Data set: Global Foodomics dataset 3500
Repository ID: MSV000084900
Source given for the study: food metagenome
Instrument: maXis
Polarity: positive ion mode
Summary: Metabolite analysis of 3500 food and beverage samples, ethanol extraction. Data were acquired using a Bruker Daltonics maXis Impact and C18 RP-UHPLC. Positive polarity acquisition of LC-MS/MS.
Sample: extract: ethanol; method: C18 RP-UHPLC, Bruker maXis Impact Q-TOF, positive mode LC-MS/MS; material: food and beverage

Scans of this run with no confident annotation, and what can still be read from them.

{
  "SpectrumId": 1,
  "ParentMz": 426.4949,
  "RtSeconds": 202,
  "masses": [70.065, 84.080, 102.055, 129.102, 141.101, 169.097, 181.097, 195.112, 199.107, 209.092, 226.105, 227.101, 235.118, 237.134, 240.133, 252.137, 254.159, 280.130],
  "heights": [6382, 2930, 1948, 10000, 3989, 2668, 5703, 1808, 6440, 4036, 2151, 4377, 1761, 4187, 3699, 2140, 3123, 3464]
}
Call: Fragments with one fitting formula: 102.055 C4H8NO2+, 84.080 C5H10N+, 70.065 C4H8N+. Possible markers: 84.080 (lysine or pipecolate immonium), 70.065 (proline immonium). Formula: undetermined. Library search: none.

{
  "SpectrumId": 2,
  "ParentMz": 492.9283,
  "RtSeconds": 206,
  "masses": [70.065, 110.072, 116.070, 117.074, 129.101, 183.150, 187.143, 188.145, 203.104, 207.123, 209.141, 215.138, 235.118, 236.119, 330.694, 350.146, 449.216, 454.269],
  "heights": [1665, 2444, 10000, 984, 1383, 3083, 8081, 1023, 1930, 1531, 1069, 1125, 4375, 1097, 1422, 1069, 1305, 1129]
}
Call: Fragments with one fitting formula: 116.070 C5H10NO2+, 70.065 C4H8N+. Possible markers: 70.065 (proline immonium). Formula: undetermined. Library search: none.

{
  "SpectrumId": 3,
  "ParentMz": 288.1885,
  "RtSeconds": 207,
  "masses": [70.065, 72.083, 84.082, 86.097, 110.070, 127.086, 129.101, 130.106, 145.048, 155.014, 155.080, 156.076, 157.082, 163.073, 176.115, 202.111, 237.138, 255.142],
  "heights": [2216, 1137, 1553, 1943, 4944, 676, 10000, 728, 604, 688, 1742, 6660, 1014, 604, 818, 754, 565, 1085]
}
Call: Fragments with one fitting formula: 70.065 C4H8N+. Possible markers: 70.065 (proline immonium). Formula: undetermined. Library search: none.
